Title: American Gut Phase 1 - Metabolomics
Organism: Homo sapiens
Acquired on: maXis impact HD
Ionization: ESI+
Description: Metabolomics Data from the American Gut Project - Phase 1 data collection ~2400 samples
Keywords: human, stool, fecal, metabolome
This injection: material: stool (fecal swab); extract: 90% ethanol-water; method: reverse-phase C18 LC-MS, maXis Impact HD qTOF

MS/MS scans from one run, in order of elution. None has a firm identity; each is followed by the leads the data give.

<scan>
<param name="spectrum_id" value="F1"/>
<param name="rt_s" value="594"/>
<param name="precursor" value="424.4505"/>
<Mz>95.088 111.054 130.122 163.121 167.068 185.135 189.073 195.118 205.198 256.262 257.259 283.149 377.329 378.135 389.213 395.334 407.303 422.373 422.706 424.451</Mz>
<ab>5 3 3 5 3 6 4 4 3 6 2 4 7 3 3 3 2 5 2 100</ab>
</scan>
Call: Best ion formula, uncertain: C28H58NO+. A better scan would help confirm this.

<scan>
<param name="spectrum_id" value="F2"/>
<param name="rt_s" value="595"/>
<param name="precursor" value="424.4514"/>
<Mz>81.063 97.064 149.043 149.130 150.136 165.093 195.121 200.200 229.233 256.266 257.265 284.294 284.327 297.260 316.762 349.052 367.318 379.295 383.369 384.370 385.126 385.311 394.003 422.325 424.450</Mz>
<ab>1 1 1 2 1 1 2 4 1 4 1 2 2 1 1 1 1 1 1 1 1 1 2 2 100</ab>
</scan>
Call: Best ion formula, uncertain: C28H58NO+. A better scan would help confirm this.

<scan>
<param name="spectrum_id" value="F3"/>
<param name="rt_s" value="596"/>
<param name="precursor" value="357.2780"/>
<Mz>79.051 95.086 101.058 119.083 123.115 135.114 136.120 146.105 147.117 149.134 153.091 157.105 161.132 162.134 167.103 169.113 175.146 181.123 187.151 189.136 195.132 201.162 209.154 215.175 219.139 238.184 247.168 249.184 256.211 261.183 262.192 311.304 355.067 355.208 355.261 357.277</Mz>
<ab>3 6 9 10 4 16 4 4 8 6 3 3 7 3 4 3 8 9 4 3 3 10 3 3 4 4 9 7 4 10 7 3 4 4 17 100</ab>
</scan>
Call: Composition C24H37O2+; not identified further.

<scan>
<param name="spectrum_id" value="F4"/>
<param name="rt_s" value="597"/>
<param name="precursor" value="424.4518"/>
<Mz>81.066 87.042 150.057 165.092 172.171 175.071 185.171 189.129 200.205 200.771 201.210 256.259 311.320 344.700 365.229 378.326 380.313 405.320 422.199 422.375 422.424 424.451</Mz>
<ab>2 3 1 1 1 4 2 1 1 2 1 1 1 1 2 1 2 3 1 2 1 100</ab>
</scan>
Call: Best ion formula, uncertain: C28H58NO+. A better scan would help confirm this.

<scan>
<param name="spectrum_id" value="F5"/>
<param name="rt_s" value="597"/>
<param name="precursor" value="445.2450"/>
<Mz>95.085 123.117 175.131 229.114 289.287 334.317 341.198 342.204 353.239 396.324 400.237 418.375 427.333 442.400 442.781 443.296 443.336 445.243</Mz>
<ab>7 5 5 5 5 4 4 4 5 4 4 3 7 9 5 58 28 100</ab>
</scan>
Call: By mass alone: 123.117 C9H15+, 95.085 C7H11+.

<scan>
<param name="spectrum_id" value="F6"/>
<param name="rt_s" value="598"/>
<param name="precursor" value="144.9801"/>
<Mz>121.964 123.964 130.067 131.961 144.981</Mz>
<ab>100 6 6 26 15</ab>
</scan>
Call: Likely inorganic or metal-containing ion.

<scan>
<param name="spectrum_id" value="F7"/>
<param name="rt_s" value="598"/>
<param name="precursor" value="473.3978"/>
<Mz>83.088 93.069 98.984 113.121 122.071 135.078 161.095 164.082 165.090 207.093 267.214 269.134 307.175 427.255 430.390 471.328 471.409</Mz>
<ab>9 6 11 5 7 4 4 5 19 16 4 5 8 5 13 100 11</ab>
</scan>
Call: Composition C31H53O3+; not identified further. A better scan would help confirm this. Some main peaks are unassigned, so the spectrum may be mixed.

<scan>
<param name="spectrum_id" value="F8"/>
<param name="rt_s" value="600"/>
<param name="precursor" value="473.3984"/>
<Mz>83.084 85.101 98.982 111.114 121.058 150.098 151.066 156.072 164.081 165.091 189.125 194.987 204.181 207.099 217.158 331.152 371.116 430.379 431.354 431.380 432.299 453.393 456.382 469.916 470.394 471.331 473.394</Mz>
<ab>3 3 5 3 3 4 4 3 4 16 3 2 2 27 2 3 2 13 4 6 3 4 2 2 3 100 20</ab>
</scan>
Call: Best ion formula, uncertain: C31H53O3+. Some main peaks are unassigned, so the spectrum may be mixed.

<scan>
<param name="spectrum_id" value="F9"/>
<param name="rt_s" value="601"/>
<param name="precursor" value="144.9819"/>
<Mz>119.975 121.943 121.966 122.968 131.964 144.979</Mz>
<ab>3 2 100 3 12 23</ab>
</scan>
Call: Likely inorganic or metal-containing ion.

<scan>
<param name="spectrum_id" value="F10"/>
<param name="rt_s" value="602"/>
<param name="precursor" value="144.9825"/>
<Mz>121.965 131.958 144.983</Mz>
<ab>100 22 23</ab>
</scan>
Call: Best ion formula, uncertain: C5H2N2NaS+. A better scan would help confirm this. Some main peaks are unassigned, so the spectrum may be mixed.

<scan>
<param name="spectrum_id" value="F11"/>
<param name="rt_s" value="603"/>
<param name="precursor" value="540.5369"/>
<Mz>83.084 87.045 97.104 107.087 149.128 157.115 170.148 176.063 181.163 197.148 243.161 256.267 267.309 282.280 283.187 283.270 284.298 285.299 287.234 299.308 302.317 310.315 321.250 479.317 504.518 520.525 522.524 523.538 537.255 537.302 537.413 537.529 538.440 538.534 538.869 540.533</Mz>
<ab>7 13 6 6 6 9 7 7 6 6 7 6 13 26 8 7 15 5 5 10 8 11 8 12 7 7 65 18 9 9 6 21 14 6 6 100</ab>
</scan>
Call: Best ion formula, uncertain: C34H70NO3+.

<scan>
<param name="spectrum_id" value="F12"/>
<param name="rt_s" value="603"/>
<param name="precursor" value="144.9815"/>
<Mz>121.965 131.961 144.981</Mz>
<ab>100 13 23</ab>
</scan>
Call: Best ion formula, uncertain: C2H7ClO3P+. A better scan would help confirm this. Some main peaks are unassigned, so the spectrum may be mixed.

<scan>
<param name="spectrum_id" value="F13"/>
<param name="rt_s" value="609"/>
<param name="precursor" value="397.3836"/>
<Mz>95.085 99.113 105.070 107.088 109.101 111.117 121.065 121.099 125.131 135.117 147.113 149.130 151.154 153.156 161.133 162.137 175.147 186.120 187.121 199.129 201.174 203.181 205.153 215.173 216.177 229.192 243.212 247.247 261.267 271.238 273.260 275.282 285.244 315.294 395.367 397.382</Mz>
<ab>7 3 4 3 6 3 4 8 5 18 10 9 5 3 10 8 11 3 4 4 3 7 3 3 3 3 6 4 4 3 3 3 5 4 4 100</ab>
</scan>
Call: Best ion formula, uncertain: C29H49+.

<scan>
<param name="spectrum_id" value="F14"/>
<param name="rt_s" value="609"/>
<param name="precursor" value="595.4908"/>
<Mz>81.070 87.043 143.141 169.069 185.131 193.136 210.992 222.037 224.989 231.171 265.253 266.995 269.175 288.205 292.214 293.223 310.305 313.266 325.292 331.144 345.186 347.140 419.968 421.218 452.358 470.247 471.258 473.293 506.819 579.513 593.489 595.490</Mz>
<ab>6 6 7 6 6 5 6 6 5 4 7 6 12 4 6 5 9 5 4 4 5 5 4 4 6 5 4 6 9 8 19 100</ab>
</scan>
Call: Best ion formula, uncertain: C36H67O6+. A better scan would help confirm this.

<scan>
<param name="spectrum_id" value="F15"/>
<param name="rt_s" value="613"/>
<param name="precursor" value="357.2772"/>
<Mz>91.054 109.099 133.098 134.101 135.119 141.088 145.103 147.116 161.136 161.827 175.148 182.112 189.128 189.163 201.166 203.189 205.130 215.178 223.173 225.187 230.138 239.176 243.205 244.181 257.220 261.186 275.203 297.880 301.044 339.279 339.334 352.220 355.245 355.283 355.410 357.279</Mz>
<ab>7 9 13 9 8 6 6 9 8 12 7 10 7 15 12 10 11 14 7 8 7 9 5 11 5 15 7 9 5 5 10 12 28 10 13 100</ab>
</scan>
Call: Composition C24H37O2+; not identified further. A better scan would help confirm this.

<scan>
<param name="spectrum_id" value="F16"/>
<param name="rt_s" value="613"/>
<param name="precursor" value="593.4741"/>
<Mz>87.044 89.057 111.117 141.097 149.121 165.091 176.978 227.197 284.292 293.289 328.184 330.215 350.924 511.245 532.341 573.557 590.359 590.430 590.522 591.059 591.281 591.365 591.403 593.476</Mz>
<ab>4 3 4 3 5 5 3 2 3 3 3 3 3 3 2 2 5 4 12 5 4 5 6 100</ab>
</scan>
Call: Best ion formula, uncertain: C36H65O6+. A better scan would help confirm this.
